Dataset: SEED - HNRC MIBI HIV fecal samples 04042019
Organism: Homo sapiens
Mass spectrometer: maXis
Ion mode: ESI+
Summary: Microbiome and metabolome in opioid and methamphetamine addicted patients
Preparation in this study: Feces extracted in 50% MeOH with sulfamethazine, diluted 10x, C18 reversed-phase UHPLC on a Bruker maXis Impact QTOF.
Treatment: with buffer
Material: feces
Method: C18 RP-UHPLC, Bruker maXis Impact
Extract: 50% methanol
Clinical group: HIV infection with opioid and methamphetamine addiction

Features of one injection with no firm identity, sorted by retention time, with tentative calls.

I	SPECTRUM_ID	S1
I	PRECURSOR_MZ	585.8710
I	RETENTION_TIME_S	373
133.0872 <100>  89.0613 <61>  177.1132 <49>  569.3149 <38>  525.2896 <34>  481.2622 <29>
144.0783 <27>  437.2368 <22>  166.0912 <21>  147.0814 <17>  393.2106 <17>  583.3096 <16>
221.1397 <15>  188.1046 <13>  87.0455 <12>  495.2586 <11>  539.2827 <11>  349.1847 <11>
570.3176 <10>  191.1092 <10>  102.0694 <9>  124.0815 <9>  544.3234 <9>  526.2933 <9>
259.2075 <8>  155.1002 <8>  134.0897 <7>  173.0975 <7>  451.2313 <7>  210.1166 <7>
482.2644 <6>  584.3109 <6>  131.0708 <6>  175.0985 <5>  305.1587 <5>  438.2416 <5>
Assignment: Fragments with one fitting formula: 89.0613 C4H9O2+, 87.0455 C4H7O2+. Often a marker: 89.0613 (polyethylene glycol unit); isomers are possible.

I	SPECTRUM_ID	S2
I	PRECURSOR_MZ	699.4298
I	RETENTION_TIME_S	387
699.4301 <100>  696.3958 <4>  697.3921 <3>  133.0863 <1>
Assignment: Ion formula C35H64NaO12+; adduct and structure open. Another ion of the same compound would help confirm this.

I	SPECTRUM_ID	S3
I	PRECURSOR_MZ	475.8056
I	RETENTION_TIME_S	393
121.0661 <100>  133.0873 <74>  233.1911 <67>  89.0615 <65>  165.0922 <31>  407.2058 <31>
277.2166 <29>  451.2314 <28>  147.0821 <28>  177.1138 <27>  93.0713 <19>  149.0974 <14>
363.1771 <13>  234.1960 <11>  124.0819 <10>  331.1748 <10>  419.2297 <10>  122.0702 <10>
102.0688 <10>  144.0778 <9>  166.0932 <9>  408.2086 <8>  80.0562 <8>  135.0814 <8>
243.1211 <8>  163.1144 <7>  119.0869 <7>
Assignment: Fragments with one fitting formula: 119.0869 C9H11+, 93.0713 C7H9+, 89.0615 C4H9O2+. Often a marker: 89.0615 (polyethylene glycol unit); isomers are possible.

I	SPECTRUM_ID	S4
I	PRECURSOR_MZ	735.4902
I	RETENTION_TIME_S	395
277.2179 <100>(C18H29O2+)  133.0875 <90>(C6H13O3+)  233.1917 <80>(C16H25O+)  89.0615 <44>(C4H9O2+)  177.1139 <37>(C8H17O4+)  165.0926 <25>(C10H13O2+)
121.0664 <22>(C8H9O+)  147.0821 <22>(C10H11O+)  278.2214 <21>  234.1950 <15>  321.2441 <12>(C20H33O3+)  259.2072 <12>(C18H27O+)
149.0977 <11>(C10H13O+)  87.0459 <10>(C4H7O2+)  175.0984 <10>(C8H15O4+)  131.0719 <10>(C6H11O3+)  209.1187 <9>(C12H17O3+)  191.1081 <8>(C12H15O2+)
221.1398 <8>(C10H21O5+)  134.0911 <6>  735.4891 <5>(C38H71O13+ precursor)  163.1136 <5>(C11H15O+)  211.1343 <5>(C12H19O3+)  193.1239 <5>(C12H17O2+)
275.2387 <5>(C19H31O+)  303.2334 <5>(C20H31O2+)  167.1078 <5>(C10H15O2+)  235.1344 <4>  265.1659 <4>  178.1174 <3>
255.1603 <3>  135.0828 <3>  247.2072 <3>  166.0956 <3>  322.2470 <3>  231.1767 <3>
Assignment: Tentatively CCCCCCCCc1ccc(OCCOCCOCCOCCOCCOCCOCCOCCOCCOCCOCCOCCO)cc1 or a related isomer (C38H70O13, [M+H]+). (p = 0.51).
Possible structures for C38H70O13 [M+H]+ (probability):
- CC(C)(C)CC(C)(C)c1ccc(OCCOCCOCCOCCOCCOCCOCCOCCOCCOCCOCCOCCO)cc1, p=0.30
- CCCCCCCCc1ccc(OCCOCCOCCOCCOCCOCCOCCOCCOCCOCCOCCOCCO)cc1, p=0.16
- not listed, p=0.54

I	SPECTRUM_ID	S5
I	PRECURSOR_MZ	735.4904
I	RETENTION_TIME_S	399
277.2177 <100>(C18H29O2+)  133.0874 <91>(C6H13O3+)  233.1916 <80>(C16H25O+)  89.0615 <43>(C4H9O2+)  177.1138 <39>(C8H17O4+)  165.0926 <25>(C10H13O2+)
121.0665 <22>(C8H9O+)  147.0820 <22>(C10H11O+)  278.2215 <21>  234.1950 <14>  259.2074 <12>(C18H27O+)  321.2438 <12>(C20H33O3+)
131.0719 <10>(C6H11O3+)  149.0976 <10>(C10H13O+)  175.0985 <10>(C8H15O4+)  87.0458 <9>(C4H7O2+)  209.1189 <9>(C12H17O3+)  191.1083 <8>(C12H15O2+)
221.1398 <8>(C10H21O5+)  134.0911 <7>  735.4901 <6>(C38H71O13+ precursor)  303.2332 <6>(C20H31O2+)  193.1238 <5>(C12H17O2+)  211.1344 <5>(C12H19O3+)
163.1133 <5>(C11H15O+)  275.2382 <5>(C19H31O+)  167.1077 <4>(C10H15O2+)  235.1342 <4>  247.2075 <3>  166.0960 <3>
265.1659 <3>  178.1170 <3>  135.0833 <3>  255.1605 <3>  219.1238 <3>  260.2104 <3>
Assignment: Tentatively CCCCCCCCc1ccc(OCCOCCOCCOCCOCCOCCOCCOCCOCCOCCOCCOCCO)cc1 or a related isomer (C38H70O13, [M+H]+). (p = 0.51).
Possible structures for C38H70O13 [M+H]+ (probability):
- CC(C)(C)CC(C)(C)c1ccc(OCCOCCOCCOCCOCCOCCOCCOCCOCCOCCOCCOCCO)cc1, p=0.30
- CCCCCCCCc1ccc(OCCOCCOCCOCCOCCOCCOCCOCCOCCOCCOCCOCCO)cc1, p=0.16
- not listed, p=0.54

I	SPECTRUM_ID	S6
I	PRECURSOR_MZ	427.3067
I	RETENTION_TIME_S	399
121.0663 <100>(C8H9O+)  233.1915 <59>(C16H25O+ (piece *CCOc1ccc(C(C)(C)CC(C)(C)C)cc1))  165.0925 <50>(C10H13O2+)  89.0614 <25>  147.0819 <25>(C10H11O+)  133.0876 <24>
277.2175 <23>(C18H29O2+ (piece *CCOCCOc1ccc(C(C)(C)CC(C)(C)C)cc1))  315.1813 <14>(C16H27O6+ (piece *c1ccc(OCCOCCOCCOCCOCCO)cc1))  234.1949 <13>  209.1187 <11>(C12H17O3+)  122.0693 <10>  93.0717 <8>(C7H9+)
149.0978 <7>(C10H13O+)  177.1248 <6>  166.0956 <6>  135.0822 <5>(C9H11O+)  119.0874 <5>(C9H11+)  278.2216 <5>
150.0692 <4>  163.1133 <4>(C11H15O+)  119.0507 <4>(C8H7O+)  91.0558 <4>(C7H7+)  159.1184 <4>  148.0856 <3>
135.1175 <3>  227.1298 <3>  271.1553 <3>  118.0792 <3>  103.0555 <3>  316.1850 <2>
107.0869 <2>  134.0912 <2>  149.1347 <2>  217.1717 <2>  90.0653 <1>  210.1215 <1>
Assignment: [M+H]+ of C24H42O6, probably CC(C)(C)CC(C)(C)c1ccc(OCCOCCOCCOCCOCCO)cc1. (p = 0.72).
Possible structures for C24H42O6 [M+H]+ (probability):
- CC(C)(C)CC(C)(C)c1ccc(OCCOCCOCCOCCOCCO)cc1, p=0.72
- CCCCCC(C)(C)c1ccc(OCCOCCOCCOCCOCCO)cc1, p=0.03
- not listed, p=0.25

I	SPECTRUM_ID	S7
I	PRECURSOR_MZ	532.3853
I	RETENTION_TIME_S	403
277.2177 <100>(C18H29O2+ (piece *CCOCCOc1ccc(C(C)(C)CC(C)(C)C)cc1))  233.1915 <99>(C16H25O+ (piece *CCOc1ccc(C(C)(C)CC(C)(C)C)cc1))  133.0874 <81>  165.0924 <62>(C10H13O2+)  121.0663 <54>(C8H9O+)  89.0615 <46>
403.2337 <40>(C20H35O8+ (piece *c1ccc(OCCOCCOCCOCCOCCOCCOCCO)cc1))  177.1137 <34>  147.0819 <30>(C10H11O+)  515.3585 <28>(C28H51O8+ (loss of NH3))  209.1187 <24>(C12H17O3+)  278.2213 <21>
234.1951 <18>  321.2432 <12>  404.2372 <10>  516.3625 <10>  149.0969 <9>(C10H13O+)  166.0961 <7>
221.1403 <7>  315.1813 <7>(C16H27O6+)  359.2079 <6>(C18H31O7+ (loss of C10H23NO))  134.0907 <6>  163.1134 <6>(C11H15O+)  532.3862 <6>(C28H54NO8+ precursor)
259.2067 <6>(C18H27O+)  122.0696 <5>  135.0827 <5>(C9H11O+)  191.1083 <5>(C12H15O2+)  299.1707 <5>(C12H27O8+)  271.1547 <3>
253.1455 <3>  87.0458 <3>  210.1222 <3>  211.1333 <3>  322.2470 <3>  148.0852 <3>
Assignment: [M+NH4]+ of C28H50O8, probably CC(C)(C)CC(C)(C)c1ccc(OCCOCCOCCOCCOCCOCCOCCO)cc1. (p = 0.76).
Possible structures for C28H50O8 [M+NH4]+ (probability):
- CC(C)(C)CC(C)(C)c1ccc(OCCOCCOCCOCCOCCOCCOCCO)cc1, p=0.76
- not listed, p=0.24

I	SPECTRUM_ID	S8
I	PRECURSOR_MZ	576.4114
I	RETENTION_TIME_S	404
277.2173 <100>(C18H29O2+)  133.0873 <81>(C6H13O3+)  233.1914 <73>(C16H25O+)  165.0922 <49>(C10H13O2+)  89.0612 <43>(C4H9O2+)  121.0664 <36>(C8H9O+)
177.1140 <34>(C8H17O4+)  559.3844 <30>(C30H55O9+ (loss of NH3))  447.2596 <26>(C22H39O9+ (loss of C8H19N))  147.0819 <23>(C10H11O+)  278.2209 <20>  209.1184 <18>(C12H17O3+)
234.1946 <14>  576.4107 <13>(C30H58NO9+ precursor)  321.2433 <13>  149.0975 <13>(C10H13O+)  560.3871 <11>  221.1395 <9>(C10H21O5+)
448.2630 <8>  163.1129 <7>(C11H15O+)  191.1078 <6>(C12H15O2+)  259.2069 <6>(C18H27O+)  166.0956 <6>  134.0907 <6>
135.0822 <6>(C9H11O+)  359.2081 <4>(C18H31O7+)  87.0456 <4>(C4H7O2+)  131.0713 <4>(C6H11O3+)  253.1455 <4>(C14H21O4+)  403.2329 <4>
167.1073 <4>  175.0986 <4>  122.0689 <4>  211.1335 <3>  178.1176 <3>  193.1243 <3>
Assignment: Tentatively Anapoe-X-114, CC(C)(C)CC(C)(C)c1ccc(OCCOCCOCCOCCOCCOCCOCCOCCO)cc1 (C30H54O9, [M+NH4]+). (p = 0.59).
Possible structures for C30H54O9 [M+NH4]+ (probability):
- Anapoe-X-114, CC(C)(C)CC(C)(C)c1ccc(OCCOCCOCCOCCOCCOCCOCCOCCO)cc1, p=0.59
- not listed, p=0.41
